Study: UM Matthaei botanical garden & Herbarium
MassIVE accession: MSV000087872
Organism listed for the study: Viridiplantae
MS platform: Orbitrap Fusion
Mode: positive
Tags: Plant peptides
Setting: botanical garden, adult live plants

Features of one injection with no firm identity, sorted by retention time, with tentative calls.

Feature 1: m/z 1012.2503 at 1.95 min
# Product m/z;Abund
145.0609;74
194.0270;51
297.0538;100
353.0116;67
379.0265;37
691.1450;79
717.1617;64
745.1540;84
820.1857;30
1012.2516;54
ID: By mass alone: 145.0609 C5H9N2O3+.

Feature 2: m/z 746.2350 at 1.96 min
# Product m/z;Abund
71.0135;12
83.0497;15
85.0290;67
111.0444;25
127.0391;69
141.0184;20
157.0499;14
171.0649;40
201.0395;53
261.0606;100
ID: Ion C28H44NO22+, likely [M+NH4]+ of C28H40O22; structure open. Estimated probability 0.84.
Peak assignments: 71.0135 C3H3O2+; 83.0497 C5H7O+; 85.0290 C4H5O2+; 111.0444 C6H7O2+; 127.0391 C6H7O3+; 141.0184 C6H5O4+; 157.0499 C7H9O4+; 171.0649 C8H11O4+; 201.0395 C8H9O6+; 261.0606 C10H13O8+

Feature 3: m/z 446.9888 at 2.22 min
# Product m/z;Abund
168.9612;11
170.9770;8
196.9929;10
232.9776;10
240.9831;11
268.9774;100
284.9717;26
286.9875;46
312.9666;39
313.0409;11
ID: Reads as inorganic or metal-containing ion. Estimated probability 0.80.

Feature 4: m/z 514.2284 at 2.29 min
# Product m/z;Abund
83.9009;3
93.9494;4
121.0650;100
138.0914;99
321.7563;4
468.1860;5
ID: Candidate ion formulas, none certain: C24H36NO11+, score 0.76. If right, neutral C24H32O11, [M+NH4]+. If C24H36NO11+: main product ions: 468.1860 C22H30NO10+, 121.0650 C8H9O+.

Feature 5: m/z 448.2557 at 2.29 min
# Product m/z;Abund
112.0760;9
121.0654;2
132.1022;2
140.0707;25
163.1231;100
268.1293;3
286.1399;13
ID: By mass alone: 163.1231 C10H15N2+, 140.0707 C7H10NO2+, 112.0760 C6H10NO+. Candidate ion formulas, none certain: C22H34N5O5+, score 0.35.

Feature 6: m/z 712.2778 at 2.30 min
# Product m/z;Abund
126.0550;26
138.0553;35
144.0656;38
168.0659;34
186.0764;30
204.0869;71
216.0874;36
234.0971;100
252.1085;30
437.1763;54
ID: By mass alone: 168.0659 C8H10NO3+, 144.0656 C6H10NO3+, 138.0553 C7H8NO2+, 126.0550 C6H8NO2+.

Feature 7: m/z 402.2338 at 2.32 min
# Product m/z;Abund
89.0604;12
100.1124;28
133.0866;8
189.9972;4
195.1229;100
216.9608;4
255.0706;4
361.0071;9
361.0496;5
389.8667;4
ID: By mass alone: 133.0866 C6H13O3+, 100.1124 C6H14N+. Candidate ion formulas, none certain: C16H36NO10+, score 0.26.

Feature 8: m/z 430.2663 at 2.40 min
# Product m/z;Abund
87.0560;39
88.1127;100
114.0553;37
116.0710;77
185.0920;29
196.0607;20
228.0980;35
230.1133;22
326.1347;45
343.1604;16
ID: By mass alone: 116.0710 C5H10NO2+, 114.0553 C5H8NO2+, 88.1127 C5H14N+.

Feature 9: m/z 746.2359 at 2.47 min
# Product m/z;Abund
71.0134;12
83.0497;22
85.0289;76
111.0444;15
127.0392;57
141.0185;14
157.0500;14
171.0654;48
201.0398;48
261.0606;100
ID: Ion C28H44NO22+, likely [M+NH4]+ of C28H40O22; structure open. Estimated probability 0.84.
Peak assignments: 71.0134 C3H3O2+; 83.0497 C5H7O+; 85.0289 C4H5O2+; 111.0444 C6H7O2+; 127.0392 C6H7O3+; 141.0185 C6H5O4+; 157.0500 C7H9O4+; 171.0654 C8H11O4+; 201.0398 C8H9O6+; 261.0606 C10H13O8+

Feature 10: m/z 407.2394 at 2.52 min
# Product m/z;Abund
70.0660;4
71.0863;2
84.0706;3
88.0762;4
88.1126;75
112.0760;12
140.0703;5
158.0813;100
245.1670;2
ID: By mass alone: 158.0813 C7H12NO3+, 112.0760 C6H10NO+, 88.1126 C5H14N+. Candidate ion formulas, none certain: C18H35N2O8+, score 0.21.

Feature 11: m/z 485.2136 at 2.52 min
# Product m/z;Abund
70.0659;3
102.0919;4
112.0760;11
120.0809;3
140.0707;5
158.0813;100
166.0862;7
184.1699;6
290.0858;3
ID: By mass alone: 158.0813 C7H12NO3+, 140.0707 C7H10NO2+, 112.0760 C6H10NO+. Candidate ion formulas, none certain: C22H33N2O10+, score 0.21.

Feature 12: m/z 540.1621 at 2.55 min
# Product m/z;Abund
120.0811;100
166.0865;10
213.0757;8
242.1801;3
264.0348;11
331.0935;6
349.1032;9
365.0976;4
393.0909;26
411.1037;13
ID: By mass alone: 166.0865 C9H12NO2+, 120.0811 C8H10N+. Commonly read as 120.0811 (phenylalanine immonium), though other structures fit.

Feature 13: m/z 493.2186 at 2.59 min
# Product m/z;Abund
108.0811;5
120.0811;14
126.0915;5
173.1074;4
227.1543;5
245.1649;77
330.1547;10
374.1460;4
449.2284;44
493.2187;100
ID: Losses from the precursor: CO2 to 449.2284. By mass alone: 173.1074 C11H13N2+, 126.0915 C7H12NO+, 120.0811 C8H10N+, 108.0811 C7H10N+. Commonly read as 120.0811 (phenylalanine immonium), though other structures fit. Candidate ion formulas, none certain: C24H33N2O9+, score 0.35.

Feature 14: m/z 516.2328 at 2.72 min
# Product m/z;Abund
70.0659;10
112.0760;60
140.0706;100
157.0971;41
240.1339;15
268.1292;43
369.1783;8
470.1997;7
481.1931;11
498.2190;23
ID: By mass alone: 157.0971 C7H13N2O2+, 140.0706 C7H10NO2+, 112.0760 C6H10NO+. Candidate ion formulas, none certain: C26H34N3O8+, score 0.14.

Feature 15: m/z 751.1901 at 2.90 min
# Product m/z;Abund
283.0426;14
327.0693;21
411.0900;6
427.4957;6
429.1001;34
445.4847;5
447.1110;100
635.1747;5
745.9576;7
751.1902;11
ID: Ion C28H40NaO22+, likely [M+Na]+ of C28H40O22; structure open. This ion alone may not settle the call. Estimated probability 0.78.
Peak assignments: 283.0426 C10H12NaO8+; 327.0693 C12H16NaO9+; 411.0900 C16H20NaO11+; 429.1001 C16H22NaO12+; 447.1110 C16H24NaO13+; 751.1902 C28H40NaO22+ (precursor)

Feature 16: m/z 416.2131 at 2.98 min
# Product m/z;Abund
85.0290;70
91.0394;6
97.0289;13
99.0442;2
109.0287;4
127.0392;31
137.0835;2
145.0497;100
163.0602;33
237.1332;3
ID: [M+NH4]+ of C16H30O11; a weak lead is CCCCOC1OC(CO)C(OC2OC(CO)C(O)C(O)C2O)C(O)C1O or something close to it. Estimated probability 0.52.
Candidates for C16H30O11 [M+NH4]+, with the chance of each: CCCCOC1OC(CO)C(OC2OC(CO)C(O)C(O)C2O)C(O)C1O, p=0.34; none of these, p=0.66
Peak assignments: 85.0290 C4H5O2+; 91.0394 C3H7O3+; 97.0289 C5H5O2+; 109.0287 C6H5O2+; 127.0392 C6H7O3+; 145.0497 C6H9O4+; 163.0602 C6H11O5+

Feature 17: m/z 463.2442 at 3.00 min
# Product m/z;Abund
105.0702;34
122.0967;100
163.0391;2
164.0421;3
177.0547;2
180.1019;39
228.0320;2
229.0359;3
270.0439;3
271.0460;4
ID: By mass alone: 122.0967 C8H12N+, 105.0702 C8H9+. Candidate ion formulas, none certain: C24H35N2O7+, score 0.39.

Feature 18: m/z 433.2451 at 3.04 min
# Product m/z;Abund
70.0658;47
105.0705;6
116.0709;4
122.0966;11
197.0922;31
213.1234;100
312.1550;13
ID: By mass alone: 122.0966 C8H12N+, 105.0705 C8H9+.

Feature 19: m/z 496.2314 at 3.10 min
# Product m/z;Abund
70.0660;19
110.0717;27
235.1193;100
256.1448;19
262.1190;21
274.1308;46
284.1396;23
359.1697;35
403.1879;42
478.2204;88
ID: Losses from the precursor: H2O to 478.2204. By mass alone: 110.0717 C5H8N3+. Commonly read as 110.0717 (histidine immonium), though other structures fit.

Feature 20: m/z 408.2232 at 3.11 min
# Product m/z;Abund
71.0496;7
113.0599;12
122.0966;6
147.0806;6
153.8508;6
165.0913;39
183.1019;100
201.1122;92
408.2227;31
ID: Candidate ion formulas, none certain: C18H34NO9+, score 0.88. If C18H34NO9+: peaks explained: 201.1122 C10H17O4+, 183.1019 C10H15O3+, 165.0913 C10H13O2+, 147.0806 C10H11O+, 113.0599 C6H9O2+, 71.0496 C4H7O+.

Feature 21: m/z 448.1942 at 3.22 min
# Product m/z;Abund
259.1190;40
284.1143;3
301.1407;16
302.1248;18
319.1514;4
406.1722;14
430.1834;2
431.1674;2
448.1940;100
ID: [M+H]+ of C19H25N7O6; best candidate, uncertain: NC1=NC2NCC(CNc3ccc(C(=O)NC(CCC(=O)O)C(=O)O)cc3)NC2C(=O)N1. Estimated probability 0.59.
Candidates for C19H25N7O6 [M+H]+, with the chance of each: NC1=NC2NCC(CNc3ccc(C(=O)NC(CCC(=O)O)C(=O)O)cc3)NC2C(=O)N1, p=0.59; none of these, p=0.41
Peak assignments: 259.1190 C13H15N4O2+; 284.1143 C14H14N5O2+; 302.1248 C14H16N5O3+; 319.1514 C14H19N6O3+; 406.1722 C18H24N5O6+; 430.1834 C19H24N7O5+; 431.1674 C19H23N6O6+; 448.1940 C19H26N7O6+ (precursor)

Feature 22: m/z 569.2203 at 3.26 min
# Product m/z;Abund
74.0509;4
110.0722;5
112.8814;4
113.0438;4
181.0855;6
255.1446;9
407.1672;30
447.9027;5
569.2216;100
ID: Ion C25H38NaO13+, likely [M+Na]+ of C25H38O13; structure open. This ion alone may not settle the call. Estimated probability 0.88.
Peak assignments: 181.0855 C10H13O3+; 255.1446 C10H23O7+; 407.1672 C19H28NaO8+; 569.2216 C25H38NaO13+ (precursor)

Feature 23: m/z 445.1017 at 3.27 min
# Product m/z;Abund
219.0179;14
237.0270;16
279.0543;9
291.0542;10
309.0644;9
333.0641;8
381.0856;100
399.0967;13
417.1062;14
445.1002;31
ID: Losses from the precursor: CO to 417.1062, CH2O2 to 399.0967, CH2O2 + H2O to 381.0856. Candidate ion formulas, none certain: C16H21N4O9S+, score 0.08.

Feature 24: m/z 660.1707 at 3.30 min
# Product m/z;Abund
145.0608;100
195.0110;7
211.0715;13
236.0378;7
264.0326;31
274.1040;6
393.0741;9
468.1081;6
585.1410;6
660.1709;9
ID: Best ion formula, uncertain: C26H34N3O15S+. Estimated probability 0.68.
Candidates for C26H33N3O15S [M+H]+, with the chance of each: NC(CCC(=O)NC(CSc1c(C=CC(=O)OC2CC(O)(C(=O)O)CC(O)C2O)ccc(O)c1O)C(=O)NCC(=O)O)C(=O)O (in silico), p=0.06; NC(CCC(=O)NC(CSc1cc(C=CC(=O)OC2CC(O)(C(=O)O)CC(O)C2O)cc(O)c1O)C(=O)NCC(=O)O)C(=O)O (in silico), p=0.04; none of these, p=0.90
Peak assignments: 145.0608 C5H9N2O3+; 195.0110 C9H7O3S+; 211.0715 C9H11N2O4+; 236.0378 C11H10NO3S+; 264.0326 C12H10NO4S+; 274.1040 C10H16N3O6+; 468.1081 C19H22N3O9S+; 585.1410 C24H29N2O13S+; 660.1709 C26H34N3O15S+ (precursor)

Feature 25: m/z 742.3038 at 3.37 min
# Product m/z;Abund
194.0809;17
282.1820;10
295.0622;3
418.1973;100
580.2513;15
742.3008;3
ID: Losses from the precursor: C6H10O5 to 580.2513, C12H20O10 to 418.1973.

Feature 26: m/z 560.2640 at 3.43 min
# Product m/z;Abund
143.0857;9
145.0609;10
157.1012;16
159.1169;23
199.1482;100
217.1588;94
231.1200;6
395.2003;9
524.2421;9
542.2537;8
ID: Best ion formula, uncertain: C25H42N3O9S+. Estimated probability 0.66.
Peak assignments: 143.0857 C11H11+; 145.0609 C5H9N2O3+; 157.1012 C12H13+; 159.1169 C12H15+; 199.1482 C15H19+; 217.1588 C15H21O+; 231.1200 C15H19S+; 395.2003 C20H31N2O4S+; 524.2421 C25H38N3O7S+; 542.2537 C25H40N3O8S+

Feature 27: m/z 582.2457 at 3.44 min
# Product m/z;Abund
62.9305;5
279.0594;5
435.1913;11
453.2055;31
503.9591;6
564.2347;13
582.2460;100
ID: Best ion formula, uncertain: C25H41N3NaO9S+. Estimated probability 0.51.
Peak assignments: 453.2055 C22H33N2O6S+; 564.2347 C25H39N3NaO8S+; 582.2460 C25H41N3NaO9S+ (precursor)

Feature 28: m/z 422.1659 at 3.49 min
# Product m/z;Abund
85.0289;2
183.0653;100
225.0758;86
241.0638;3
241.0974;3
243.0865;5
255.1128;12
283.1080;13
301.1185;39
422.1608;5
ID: Ion C17H28NO11+, likely [M+NH4]+ of C17H24O11; structure open. Estimated probability 0.75.
Peak assignments: 183.0653 C9H11O4+; 225.0758 C11H13O5+; 243.0865 C11H15O6+

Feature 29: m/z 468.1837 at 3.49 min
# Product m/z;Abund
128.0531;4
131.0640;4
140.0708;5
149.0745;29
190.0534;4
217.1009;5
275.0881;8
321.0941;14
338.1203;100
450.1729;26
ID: Ion C18H34N3O7S2+, likely [M+H]+ of C18H33N3O7S2; structure open. Estimated probability 0.78.
Peak assignments: 128.0531 C6H10NS+; 140.0708 C7H10NO2+; 149.0745 C5H13N2OS+; 190.0534 C7H12NO3S+; 321.0941 C12H21N2O4S2+; 338.1203 C12H24N3O4S2+; 450.1729 C18H32N3O6S2+

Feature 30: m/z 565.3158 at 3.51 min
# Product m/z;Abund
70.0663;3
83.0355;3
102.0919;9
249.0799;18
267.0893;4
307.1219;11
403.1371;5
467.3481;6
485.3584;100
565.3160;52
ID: Losses from the precursor: SO3 to 485.3584. By mass alone: 102.0919 C5H12NO+.
